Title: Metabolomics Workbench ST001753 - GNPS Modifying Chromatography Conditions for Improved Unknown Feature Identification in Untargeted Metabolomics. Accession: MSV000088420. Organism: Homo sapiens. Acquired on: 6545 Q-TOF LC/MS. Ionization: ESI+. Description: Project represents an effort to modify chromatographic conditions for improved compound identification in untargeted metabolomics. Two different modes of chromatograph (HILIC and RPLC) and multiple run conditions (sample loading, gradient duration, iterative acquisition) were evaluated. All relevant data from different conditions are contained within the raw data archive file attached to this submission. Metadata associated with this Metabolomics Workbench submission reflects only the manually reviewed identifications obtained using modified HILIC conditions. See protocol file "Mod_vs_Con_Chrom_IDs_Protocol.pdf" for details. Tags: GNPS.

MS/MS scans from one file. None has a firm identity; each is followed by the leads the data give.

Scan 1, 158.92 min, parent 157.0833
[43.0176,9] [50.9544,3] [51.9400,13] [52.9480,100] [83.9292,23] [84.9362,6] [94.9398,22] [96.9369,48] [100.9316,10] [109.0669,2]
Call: Reads as inorganic or metal-containing ion.

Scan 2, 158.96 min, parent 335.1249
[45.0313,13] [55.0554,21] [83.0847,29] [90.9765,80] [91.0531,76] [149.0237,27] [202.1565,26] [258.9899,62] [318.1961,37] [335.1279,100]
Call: Small ions: 91.0531 C7H7+, 83.0847 C6H11+. Possible markers: 91.0531 (benzyl or tropylium).

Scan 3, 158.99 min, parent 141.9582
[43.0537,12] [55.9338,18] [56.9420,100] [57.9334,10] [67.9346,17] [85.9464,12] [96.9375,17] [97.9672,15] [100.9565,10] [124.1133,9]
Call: Reads as inorganic or metal-containing ion.

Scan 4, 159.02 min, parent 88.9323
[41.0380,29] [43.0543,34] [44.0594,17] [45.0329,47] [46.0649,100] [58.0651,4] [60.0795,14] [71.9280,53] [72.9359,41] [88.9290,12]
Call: Reads as iron adduct ion (FeHO2+).

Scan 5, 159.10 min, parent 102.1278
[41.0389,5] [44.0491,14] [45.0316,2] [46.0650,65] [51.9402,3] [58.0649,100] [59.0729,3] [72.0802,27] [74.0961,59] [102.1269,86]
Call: Likely Triethylamine, CCN(CC)CC (C6H15N, [M+H]+). Likely class: Organonitrogen compounds.
Structure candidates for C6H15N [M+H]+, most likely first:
- 0.80 Triethylamine, CCN(CC)CC
- 0.20 other

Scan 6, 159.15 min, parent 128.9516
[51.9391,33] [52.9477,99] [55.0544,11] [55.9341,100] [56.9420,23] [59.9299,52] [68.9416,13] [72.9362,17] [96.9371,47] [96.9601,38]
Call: Reads as inorganic or metal-containing ion.

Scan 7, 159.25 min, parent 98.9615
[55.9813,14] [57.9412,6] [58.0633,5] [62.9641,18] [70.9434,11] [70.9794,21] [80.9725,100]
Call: Reads as inorganic or metal-containing ion.

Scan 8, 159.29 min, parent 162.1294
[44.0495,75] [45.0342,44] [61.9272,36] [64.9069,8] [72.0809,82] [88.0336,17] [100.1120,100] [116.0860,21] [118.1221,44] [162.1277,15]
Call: Small ions: 100.1120 C6H14N+, 72.0809 C4H10N+, 44.0495 C2H6N+.

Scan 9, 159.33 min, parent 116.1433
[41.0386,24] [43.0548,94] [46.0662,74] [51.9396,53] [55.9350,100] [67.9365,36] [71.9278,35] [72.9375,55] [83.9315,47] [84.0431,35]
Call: Ion C7H18N+, likely [M+H]+ of C7H17N; structure open. Much of the strong signal is not assigned to this ion.

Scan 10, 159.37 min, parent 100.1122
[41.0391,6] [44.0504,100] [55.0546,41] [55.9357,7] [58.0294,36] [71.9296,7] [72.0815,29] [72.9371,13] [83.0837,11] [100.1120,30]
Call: Tentative composition C6H14N+. This spectrum alone may not be enough to confirm it.

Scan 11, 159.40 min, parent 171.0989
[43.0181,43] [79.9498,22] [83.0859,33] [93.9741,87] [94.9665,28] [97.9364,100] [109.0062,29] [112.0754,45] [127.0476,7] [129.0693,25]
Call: No annotation.

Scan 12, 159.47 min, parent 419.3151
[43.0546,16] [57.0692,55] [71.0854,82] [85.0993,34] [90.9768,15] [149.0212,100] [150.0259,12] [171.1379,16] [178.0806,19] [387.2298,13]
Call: Composition C26H43O4+; not identified further. Another ion of the same compound would help confirm this. Much of the strong signal is not assigned to this ion.

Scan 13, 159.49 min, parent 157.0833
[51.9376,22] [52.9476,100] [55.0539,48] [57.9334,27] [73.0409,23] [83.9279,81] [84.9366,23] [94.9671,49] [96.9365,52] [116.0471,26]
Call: Reads as inorganic or metal-containing ion. A better scan would help confirm this.

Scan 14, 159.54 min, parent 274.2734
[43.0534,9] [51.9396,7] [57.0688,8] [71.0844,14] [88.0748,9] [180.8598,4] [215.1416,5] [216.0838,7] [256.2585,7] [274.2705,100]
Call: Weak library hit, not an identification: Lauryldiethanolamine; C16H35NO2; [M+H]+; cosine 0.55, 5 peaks. Tentative formulas, best first: C16H36NO2+ 0.44. Small ions: 88.0748 C4H10NO+, 71.0844 C5H11+, 57.0688 C4H9+, 43.0534 C3H7+.

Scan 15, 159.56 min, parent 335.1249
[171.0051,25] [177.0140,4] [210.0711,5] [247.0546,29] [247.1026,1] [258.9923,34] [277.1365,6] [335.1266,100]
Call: Tentative composition C19H20NaO4+.

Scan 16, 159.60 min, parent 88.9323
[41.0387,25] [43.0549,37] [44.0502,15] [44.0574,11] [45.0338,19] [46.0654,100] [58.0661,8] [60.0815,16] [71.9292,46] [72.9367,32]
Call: Reads as iron adduct ion (FeHO2+).

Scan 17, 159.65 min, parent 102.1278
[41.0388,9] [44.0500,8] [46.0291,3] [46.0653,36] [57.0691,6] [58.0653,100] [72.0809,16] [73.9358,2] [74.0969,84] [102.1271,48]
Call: Likely Triethylamine, CCN(CC)CC (C6H15N, [M+H]+). Likely class: Organonitrogen compounds.
Structure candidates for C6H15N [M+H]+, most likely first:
- 0.80 Triethylamine, CCN(CC)CC
- 0.20 other

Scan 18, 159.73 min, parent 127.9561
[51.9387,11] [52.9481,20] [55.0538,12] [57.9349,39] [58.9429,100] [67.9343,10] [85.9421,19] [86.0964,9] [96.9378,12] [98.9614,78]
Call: Reads as inorganic or metal-containing ion.

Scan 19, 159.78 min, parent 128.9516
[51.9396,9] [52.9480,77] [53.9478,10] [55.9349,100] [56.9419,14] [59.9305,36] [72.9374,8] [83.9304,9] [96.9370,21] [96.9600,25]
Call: Reads as inorganic or metal-containing ion.

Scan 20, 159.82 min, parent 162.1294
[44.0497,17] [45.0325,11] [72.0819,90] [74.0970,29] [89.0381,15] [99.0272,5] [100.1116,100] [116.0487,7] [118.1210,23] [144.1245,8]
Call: Small ions: 100.1116 C6H14N+, 44.0497 C2H6N+.

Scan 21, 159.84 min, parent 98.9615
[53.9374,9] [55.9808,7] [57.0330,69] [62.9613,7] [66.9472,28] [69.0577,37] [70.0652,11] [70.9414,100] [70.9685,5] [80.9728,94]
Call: Unknown.

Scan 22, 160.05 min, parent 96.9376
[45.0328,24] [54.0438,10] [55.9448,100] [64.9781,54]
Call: Reads as inorganic or metal-containing ion.

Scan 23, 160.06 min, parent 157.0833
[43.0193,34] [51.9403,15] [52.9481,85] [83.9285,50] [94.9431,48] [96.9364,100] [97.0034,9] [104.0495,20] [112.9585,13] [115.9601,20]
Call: Reads as inorganic or metal-containing ion.

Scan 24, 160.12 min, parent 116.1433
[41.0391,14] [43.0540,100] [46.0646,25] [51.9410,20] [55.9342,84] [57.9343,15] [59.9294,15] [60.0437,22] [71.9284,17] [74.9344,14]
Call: Ion C7H18N+, likely [M+H]+ of C7H17N; structure open. Much of the strong signal is not assigned to this ion.

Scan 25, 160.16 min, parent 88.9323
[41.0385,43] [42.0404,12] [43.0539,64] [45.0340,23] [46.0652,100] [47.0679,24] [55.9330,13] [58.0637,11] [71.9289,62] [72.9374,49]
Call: Reads as iron adduct ion (FeHO2+).

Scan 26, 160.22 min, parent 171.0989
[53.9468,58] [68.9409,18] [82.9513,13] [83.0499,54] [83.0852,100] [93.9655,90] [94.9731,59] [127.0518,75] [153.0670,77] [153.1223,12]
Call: Unassigned.

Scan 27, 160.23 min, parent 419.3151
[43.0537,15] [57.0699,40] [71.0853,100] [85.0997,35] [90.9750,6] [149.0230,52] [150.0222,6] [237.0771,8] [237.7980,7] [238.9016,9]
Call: Tentative composition C26H43O4+. This spectrum alone may not be enough to confirm it.

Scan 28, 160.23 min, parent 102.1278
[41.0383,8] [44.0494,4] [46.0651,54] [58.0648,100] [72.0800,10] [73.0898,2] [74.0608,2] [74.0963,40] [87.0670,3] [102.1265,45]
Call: Likely Triethylamine, CCN(CC)CC (C6H15N, [M+H]+). Likely class: Organonitrogen compounds.
Structure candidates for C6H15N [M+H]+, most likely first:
- 0.80 Triethylamine, CCN(CC)CC
- 0.20 other

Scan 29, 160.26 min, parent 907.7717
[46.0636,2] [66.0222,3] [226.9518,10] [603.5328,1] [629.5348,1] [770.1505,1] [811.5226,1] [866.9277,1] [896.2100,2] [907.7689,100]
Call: Tentative composition C57H104NaO6+.

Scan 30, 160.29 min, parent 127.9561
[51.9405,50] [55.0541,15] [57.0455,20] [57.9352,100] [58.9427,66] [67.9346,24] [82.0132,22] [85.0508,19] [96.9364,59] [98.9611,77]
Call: Reads as inorganic or metal-containing ion.

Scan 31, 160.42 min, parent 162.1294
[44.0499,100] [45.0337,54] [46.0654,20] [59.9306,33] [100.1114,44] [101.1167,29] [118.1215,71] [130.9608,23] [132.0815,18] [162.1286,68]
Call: Small ions: 100.1114 C6H14N+, 46.0654 C2H8N+, 44.0499 C2H6N+.

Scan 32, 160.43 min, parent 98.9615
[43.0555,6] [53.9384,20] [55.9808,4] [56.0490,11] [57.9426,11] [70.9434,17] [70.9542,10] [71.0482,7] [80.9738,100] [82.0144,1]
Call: Reads as inorganic or metal-containing ion.

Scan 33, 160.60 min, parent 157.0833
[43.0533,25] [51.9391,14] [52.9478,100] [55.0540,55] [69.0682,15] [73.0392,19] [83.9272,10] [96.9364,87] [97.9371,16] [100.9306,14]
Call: Reads as inorganic or metal-containing ion.

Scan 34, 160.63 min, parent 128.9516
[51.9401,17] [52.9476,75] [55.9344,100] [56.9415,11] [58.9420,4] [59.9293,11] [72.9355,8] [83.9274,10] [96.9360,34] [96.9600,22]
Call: Reads as inorganic or metal-containing ion.
